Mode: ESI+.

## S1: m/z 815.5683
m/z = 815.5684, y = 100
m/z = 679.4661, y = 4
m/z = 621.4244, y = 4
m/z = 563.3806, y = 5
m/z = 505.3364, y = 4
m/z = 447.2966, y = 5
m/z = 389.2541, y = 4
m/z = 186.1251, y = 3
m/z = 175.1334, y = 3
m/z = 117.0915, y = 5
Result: Unassigned. RT 9.8 min.

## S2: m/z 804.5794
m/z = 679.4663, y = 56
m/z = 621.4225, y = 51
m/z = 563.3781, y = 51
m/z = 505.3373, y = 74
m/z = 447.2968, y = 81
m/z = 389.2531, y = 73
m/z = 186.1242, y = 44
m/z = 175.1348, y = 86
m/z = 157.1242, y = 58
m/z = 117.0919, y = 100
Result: Low-mass fragments fit 117.0919 C6H13O2+. RT 9.8 min.

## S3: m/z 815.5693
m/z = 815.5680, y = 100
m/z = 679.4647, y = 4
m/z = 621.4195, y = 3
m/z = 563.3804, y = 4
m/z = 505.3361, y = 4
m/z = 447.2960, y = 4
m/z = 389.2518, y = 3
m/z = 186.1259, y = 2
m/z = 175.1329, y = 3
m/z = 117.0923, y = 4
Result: Low-mass fragments fit 117.0923 C6H13O2+. RT 9.8 min.

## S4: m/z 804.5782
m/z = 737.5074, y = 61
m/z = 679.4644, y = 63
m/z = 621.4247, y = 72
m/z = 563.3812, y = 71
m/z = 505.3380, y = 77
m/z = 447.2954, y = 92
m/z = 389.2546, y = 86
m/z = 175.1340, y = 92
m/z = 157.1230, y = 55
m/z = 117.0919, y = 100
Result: Low-mass fragments fit 157.1230 C9H17O2+, 117.0919 C6H13O2+. RT 9.8 min.

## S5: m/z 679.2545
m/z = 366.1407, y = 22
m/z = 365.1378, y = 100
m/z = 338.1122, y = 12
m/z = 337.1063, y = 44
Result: Candidate ion formulas, none certain: C40H39O10+ 0.26. RT 10.0 min.

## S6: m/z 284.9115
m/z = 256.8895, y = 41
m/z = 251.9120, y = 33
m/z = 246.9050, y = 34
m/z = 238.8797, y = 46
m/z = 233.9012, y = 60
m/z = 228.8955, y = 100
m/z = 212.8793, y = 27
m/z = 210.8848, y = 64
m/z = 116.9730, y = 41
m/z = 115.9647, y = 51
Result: Reads as inorganic or metal-containing ion. (p = 0.80). RT 10.3 min.

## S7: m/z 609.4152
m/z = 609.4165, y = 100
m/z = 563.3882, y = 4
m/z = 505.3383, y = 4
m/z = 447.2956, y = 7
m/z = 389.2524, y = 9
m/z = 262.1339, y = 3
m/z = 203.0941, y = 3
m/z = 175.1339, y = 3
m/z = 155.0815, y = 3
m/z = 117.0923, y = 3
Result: Low-mass fragments fit 117.0923 C6H13O2+. RT 10.4 min.

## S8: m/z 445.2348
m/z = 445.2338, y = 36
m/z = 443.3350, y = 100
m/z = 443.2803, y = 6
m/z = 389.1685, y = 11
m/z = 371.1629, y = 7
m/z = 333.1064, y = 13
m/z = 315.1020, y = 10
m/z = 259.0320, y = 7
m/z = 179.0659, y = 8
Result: Ion formula probably C20H39NaO7P+. Another ion of the same compound would help confirm this. Some main peaks are unassigned, so the spectrum may be mixed. RT 10.5 min.

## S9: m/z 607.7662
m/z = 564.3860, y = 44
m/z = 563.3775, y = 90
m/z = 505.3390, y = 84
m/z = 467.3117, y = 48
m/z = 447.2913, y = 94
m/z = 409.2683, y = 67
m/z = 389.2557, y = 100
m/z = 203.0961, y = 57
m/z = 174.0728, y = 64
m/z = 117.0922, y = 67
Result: Low-mass fragments fit 117.0922 C6H13O2+. RT 10.5 min.

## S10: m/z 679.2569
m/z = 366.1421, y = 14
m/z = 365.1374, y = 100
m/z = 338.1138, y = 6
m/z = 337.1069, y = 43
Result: Candidate ion formulas, none certain: C40H39O10+ 0.10. RT 10.6 min.

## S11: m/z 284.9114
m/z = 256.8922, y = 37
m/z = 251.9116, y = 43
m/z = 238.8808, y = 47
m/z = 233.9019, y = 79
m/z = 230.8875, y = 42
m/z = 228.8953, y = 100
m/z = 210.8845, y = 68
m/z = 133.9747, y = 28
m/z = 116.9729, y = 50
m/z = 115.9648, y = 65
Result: Reads as inorganic or metal-containing ion. (p = 0.80). RT 10.8 min.

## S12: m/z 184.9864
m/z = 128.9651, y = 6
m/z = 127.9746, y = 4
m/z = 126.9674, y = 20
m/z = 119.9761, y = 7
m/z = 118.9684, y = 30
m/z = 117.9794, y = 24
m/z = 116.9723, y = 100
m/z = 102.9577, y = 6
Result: Reads as inorganic or metal-containing ion. (p = 0.80). RT 11.1 min.

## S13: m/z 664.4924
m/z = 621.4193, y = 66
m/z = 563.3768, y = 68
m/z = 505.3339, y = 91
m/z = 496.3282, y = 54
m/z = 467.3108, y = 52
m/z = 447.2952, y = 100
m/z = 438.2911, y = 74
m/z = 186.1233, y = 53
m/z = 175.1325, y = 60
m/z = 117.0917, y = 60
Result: Low-mass fragments fit 117.0917 C6H13O2+. RT 11.2 min.

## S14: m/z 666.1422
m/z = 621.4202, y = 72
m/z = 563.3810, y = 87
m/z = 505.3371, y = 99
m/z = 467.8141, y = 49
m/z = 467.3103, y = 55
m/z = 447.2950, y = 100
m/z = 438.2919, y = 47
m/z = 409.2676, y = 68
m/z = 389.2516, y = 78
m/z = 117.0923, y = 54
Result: Low-mass fragments fit 117.0923 C6H13O2+. RT 11.2 min.

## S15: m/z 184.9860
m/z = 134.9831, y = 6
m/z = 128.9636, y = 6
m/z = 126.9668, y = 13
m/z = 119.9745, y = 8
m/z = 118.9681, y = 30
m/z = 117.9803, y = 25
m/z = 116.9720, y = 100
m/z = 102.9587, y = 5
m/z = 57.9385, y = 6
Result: Reads as inorganic or metal-containing ion. (p = 0.80). RT 11.3 min.

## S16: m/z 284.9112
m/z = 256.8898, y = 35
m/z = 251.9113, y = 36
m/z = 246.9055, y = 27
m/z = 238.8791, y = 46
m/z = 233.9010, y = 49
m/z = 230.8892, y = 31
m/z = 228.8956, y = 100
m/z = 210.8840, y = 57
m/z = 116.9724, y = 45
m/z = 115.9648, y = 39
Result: Reads as inorganic or metal-containing ion. (p = 0.80). RT 11.4 min.

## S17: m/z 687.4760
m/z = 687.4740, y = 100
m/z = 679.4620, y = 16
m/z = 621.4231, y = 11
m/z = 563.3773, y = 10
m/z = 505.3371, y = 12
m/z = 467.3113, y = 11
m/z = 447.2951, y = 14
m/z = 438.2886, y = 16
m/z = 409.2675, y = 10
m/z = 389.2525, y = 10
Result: No annotation. RT 11.5 min.

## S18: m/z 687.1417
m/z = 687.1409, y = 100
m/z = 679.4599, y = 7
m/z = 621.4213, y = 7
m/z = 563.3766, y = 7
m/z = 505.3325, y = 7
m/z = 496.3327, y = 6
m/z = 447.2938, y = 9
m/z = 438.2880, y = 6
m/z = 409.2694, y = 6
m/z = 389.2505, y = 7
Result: Not annotated. RT 11.6 min.

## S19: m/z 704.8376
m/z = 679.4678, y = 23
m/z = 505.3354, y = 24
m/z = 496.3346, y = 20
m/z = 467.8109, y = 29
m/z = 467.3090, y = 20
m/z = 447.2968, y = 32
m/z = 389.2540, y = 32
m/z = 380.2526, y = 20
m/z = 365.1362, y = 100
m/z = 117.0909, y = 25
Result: Unknown. RT 11.8 min.

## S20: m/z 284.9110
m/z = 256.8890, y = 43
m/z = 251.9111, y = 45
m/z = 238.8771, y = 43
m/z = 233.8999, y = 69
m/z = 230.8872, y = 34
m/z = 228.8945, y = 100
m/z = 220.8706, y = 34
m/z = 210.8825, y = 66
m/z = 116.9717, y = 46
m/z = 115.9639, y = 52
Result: Reads as inorganic or metal-containing ion. (p = 0.80). RT 11.9 min.

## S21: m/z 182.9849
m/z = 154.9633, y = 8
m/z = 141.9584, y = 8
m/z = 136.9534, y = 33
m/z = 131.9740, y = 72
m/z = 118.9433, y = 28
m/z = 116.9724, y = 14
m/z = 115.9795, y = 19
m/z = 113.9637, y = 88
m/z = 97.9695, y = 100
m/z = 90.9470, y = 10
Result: Reads as inorganic or metal-containing ion. (p = 0.80). RT 12.4 min.

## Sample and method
Organism or sample type: Homo sapiens
MS platform: maXis
Preparation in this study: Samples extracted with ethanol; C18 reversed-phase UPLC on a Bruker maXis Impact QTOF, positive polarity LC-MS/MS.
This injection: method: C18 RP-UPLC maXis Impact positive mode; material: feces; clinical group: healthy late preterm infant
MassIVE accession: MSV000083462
